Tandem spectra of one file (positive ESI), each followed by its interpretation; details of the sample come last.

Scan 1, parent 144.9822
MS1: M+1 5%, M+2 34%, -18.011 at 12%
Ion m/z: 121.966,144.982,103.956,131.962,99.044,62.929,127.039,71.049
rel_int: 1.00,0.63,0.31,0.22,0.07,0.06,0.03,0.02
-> Likely inorganic or metal-containing ion. Confidence 0.80. It comes off at 312 s. CE 30.

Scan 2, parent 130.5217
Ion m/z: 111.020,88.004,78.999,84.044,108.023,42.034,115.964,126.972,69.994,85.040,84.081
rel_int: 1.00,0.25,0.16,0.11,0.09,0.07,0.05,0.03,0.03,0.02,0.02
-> Unknown. The spectrum may be mixed. It comes off at 312 s. CE 30.

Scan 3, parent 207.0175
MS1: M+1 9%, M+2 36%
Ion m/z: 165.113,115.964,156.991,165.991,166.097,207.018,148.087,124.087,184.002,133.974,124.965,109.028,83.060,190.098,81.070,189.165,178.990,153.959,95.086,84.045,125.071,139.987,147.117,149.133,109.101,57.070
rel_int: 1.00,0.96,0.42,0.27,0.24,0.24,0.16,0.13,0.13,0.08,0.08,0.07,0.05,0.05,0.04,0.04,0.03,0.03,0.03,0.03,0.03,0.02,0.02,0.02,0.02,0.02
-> Fragments with one fitting formula: 83.060 C4H7N2+. It comes off at 312 s. CE 30.

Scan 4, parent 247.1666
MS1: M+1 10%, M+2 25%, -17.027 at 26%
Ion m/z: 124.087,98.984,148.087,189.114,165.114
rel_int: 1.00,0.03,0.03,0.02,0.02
ann: C6H10N3+,-,-,-,-
-> Tentative composition C12H19N6+. Confidence 0.74. It comes off at 312 s. CE 30.

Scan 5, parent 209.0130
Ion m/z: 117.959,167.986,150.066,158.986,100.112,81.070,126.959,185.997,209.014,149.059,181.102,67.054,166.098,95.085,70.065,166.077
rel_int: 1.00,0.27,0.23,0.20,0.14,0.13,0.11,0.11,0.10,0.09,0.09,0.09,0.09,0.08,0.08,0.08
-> Fragments with one fitting formula: 67.054 C5H7+. It comes off at 313 s. CE 30.

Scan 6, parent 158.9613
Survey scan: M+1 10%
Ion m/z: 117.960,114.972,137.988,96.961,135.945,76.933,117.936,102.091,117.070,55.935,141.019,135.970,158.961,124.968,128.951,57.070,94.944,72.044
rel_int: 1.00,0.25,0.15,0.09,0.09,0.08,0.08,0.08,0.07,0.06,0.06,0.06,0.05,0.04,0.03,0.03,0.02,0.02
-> Likely inorganic or metal-containing ion. Confidence 0.80. It comes off at 313 s. CE 30.

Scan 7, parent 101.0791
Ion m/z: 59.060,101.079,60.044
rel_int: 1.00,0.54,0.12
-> No confident match or formula. The spectrum may be mixed. It comes off at 313 s. CE 30.

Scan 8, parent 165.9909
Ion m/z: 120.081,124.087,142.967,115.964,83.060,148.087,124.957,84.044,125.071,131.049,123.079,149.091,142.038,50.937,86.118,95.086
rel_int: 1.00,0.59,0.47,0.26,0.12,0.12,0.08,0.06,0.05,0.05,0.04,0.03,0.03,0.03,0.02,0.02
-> No confident match or formula. It comes off at 313 s. CE 30.

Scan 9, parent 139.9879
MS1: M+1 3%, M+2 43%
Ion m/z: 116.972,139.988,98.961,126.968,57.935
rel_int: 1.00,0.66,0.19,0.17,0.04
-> Likely inorganic or metal-containing ion. Confidence 0.80. It comes off at 313 s. CE 30.

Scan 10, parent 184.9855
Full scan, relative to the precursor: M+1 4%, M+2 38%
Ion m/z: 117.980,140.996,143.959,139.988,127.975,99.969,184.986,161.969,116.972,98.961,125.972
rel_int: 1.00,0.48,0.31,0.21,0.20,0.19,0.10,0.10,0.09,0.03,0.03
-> Likely inorganic or metal-containing ion. Confidence 0.80. It comes off at 314 s. CE 30.

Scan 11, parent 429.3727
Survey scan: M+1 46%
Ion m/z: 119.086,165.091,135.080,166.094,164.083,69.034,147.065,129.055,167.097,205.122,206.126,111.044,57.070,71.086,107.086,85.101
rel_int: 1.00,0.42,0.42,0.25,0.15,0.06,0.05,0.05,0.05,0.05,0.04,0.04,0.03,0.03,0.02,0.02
ann: C9H11+,C10H13O2+,C9H11O+,-,C10H12O2+•,C4H5O+,-,-,-,C13H17O2+,-,-,-,-,-,-
-> Tentative composition C29H49O2+. Confidence 0.51. It comes off at 314 s. CE 30.
Ranked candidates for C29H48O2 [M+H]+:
- Cc1c(C)c2c(c(C)c1O)C=CC(C)(CCCC(C)CCCC(C)CCCC(C)C)O2, p=0.30
- Cc1c(C)c2c(c(C)c1O)CCC(C)(CCCC(C)CCCC(C)CCC1CC1C)O2, p=0.03
- none of these, p=0.67

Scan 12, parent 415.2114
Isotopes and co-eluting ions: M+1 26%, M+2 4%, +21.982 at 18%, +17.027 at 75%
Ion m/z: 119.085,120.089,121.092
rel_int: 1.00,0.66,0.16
ann: C9H11+,-,-
-> Tentative composition C24H31O6+. Confidence 0.88. It comes off at 314 s. CE 30.

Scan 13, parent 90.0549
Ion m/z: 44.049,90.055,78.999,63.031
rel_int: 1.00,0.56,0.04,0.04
ann: C2H6N+ loss of CH2O2,C3H8NO2+ (precursor),-,-
-> Likely formula C3H7NO2 ([M+H]+, ion C3H8NO2+). Confidence 0.71. The spectrum may be mixed. It comes off at 315 s. CE 30.
Ranked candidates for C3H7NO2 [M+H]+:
- Alanine, CC(N)C(=O)O, p=0.27
- Sarcosine, CNCC(=O)O, p=0.03
- none of these, p=0.70

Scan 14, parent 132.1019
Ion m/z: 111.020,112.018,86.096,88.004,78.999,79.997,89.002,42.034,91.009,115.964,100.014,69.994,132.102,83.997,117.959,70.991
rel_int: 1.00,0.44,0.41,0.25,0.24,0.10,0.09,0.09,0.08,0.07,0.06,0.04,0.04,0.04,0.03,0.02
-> Composition C6H14NO2+; not identified further. Some main peaks are unassigned, so the spectrum may be mixed. The spectrum may be mixed. It comes off at 315 s. CE 30.

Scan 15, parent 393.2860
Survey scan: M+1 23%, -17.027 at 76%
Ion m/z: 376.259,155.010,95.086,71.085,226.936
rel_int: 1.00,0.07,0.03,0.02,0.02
ann: C21H34N3O3+ loss of NH3,-,-,-,-
-> [M+NH4]+ of C21H33N3O3; best candidate, uncertain: CC(C)(C)C(=O)Nc1cc(NC(=O)C(C)(C)C)cc(NC(=O)C(C)(C)C)c1. Another ion of the same compound would help confirm this. Confidence 0.65. It comes off at 315 s. CE 30.

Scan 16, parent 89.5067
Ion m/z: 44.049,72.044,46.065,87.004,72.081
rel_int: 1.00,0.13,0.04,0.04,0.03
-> Unassigned. The spectrum may be mixed. It comes off at 315 s. CE 30.

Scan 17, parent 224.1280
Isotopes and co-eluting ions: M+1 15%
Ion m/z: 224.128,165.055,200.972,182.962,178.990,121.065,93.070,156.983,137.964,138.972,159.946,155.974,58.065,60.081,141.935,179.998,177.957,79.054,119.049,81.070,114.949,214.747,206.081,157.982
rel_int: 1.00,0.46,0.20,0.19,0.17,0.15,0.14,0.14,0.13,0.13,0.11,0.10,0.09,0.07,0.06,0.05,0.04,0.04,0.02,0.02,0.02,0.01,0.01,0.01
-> Composition C12H18NO3+; not identified further. This scan alone may not settle the call. It comes off at 316 s. CE 30.

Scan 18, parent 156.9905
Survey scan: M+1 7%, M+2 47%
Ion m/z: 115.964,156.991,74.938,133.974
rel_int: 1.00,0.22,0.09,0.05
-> Likely inorganic or metal-containing ion. Confidence 0.80. It comes off at 316 s. CE 30.

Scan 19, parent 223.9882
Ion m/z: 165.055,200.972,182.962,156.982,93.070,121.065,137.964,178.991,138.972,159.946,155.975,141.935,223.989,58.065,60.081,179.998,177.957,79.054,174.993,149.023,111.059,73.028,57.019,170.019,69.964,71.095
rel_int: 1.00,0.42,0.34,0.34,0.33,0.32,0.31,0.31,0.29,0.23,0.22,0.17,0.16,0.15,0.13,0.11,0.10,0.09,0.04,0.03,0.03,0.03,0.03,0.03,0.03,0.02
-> Reads as iron adduct ion (FeC7H8N2O3+). Confidence 0.87. The spectrum may be mixed. It comes off at 316 s. CE 30.

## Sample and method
Species: Lacticaseibacillus casei
Mass spectrometer: Thermo Orbitrap Exploris 120
Run details: medium: MRS; time: 2 hours; material: bacterial cells; treatment: hydrogen peroxide oxidative stress; dose: 1.5 mM; genotype: wild type; method: positive ion mode, reversed phase
Dataset: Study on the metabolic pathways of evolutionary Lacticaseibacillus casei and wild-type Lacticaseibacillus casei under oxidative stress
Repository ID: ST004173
